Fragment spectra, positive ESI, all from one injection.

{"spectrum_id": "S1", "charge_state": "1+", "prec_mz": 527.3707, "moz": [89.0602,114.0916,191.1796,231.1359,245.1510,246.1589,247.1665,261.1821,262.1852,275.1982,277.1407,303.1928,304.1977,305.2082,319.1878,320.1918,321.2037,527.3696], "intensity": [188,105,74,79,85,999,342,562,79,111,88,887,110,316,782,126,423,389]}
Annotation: Fragments with one fitting formula: 114.0916 C6H12NO+, 89.0602 C4H9O2+. RT = 7.9 min

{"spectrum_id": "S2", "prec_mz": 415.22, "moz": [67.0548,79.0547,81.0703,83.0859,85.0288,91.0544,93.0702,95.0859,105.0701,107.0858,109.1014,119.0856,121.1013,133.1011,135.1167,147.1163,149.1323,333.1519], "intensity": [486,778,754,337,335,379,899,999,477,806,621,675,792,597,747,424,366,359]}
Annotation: Fragments with one fitting formula: 149.1323 C11H17+, 119.0856 C9H11+, 109.1014 C8H13+, 107.0858 C8H11+, 105.0701 C8H9+, 95.0859 C7H11+, 93.0702 C7H9+, 91.0544 C7H7+, 85.0288 C4H5O2+, 83.0859 C6H11+, 81.0703 C6H9+, 79.0547 C6H7+, 67.0548 C5H7+. RT = 7.9 min

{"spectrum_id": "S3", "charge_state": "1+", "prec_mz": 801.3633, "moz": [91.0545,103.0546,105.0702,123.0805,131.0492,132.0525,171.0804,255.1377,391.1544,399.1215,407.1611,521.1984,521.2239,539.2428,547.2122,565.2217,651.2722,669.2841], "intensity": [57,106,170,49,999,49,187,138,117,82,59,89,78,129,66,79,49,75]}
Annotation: Fragments with one fitting formula: 105.0702 C8H9+, 103.0546 C8H7+, 91.0545 C7H7+. RT = 7.9 min

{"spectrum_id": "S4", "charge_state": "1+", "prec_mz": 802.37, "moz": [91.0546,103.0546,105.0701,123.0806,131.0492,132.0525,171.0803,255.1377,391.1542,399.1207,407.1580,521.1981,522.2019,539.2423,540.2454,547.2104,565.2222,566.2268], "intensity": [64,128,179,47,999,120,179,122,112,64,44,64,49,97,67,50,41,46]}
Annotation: Fragments with one fitting formula: 105.0701 C8H9+, 103.0546 C8H7+, 91.0546 C7H7+. RT = 7.9 min

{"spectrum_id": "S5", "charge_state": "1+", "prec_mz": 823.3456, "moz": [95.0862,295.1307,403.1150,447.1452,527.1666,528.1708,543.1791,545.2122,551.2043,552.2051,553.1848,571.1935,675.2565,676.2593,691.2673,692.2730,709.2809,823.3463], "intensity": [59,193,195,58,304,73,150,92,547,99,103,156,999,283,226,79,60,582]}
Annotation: Fragments with one fitting formula: 95.0862 C7H11+. RT = 8.0 min

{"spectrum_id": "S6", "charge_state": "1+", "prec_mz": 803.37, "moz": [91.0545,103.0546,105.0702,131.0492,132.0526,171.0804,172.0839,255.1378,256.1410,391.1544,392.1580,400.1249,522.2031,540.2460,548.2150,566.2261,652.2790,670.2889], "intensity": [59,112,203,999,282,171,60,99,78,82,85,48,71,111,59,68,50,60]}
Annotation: Fragments with one fitting formula: 105.0702 C8H9+, 103.0546 C8H7+, 91.0545 C7H7+. RT = 8.0 min

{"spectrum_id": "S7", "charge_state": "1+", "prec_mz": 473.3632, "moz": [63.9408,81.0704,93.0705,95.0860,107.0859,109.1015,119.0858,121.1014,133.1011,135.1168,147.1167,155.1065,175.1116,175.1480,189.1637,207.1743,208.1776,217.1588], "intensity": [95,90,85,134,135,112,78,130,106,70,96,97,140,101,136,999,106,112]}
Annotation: Fragments with one fitting formula: 155.1065 C9H15O2+, 119.0858 C9H11+, 109.1015 C8H13+, 107.0859 C8H11+, 95.0860 C7H11+, 93.0705 C7H9+, 81.0704 C6H9+. RT = 8.0 min

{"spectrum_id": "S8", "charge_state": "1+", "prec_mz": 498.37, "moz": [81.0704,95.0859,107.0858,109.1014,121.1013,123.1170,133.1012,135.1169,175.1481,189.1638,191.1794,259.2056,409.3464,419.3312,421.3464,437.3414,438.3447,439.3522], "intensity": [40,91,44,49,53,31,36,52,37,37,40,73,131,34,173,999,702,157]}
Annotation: Fragments with one fitting formula: 95.0859 C7H11+. RT = 8.0 min

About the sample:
Organism or sample type: Euphorbiaceae
Instrument: Q-Exactive Plus
Preparation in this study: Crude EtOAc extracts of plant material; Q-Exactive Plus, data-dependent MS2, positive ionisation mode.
Method: Q-Exactive Plus, ddMS2, positive mode
Setting: New Caledonia
Material: plant crude extract
Extract: ethyl acetate
Project: New Caledonian Euphorbiaceae part1
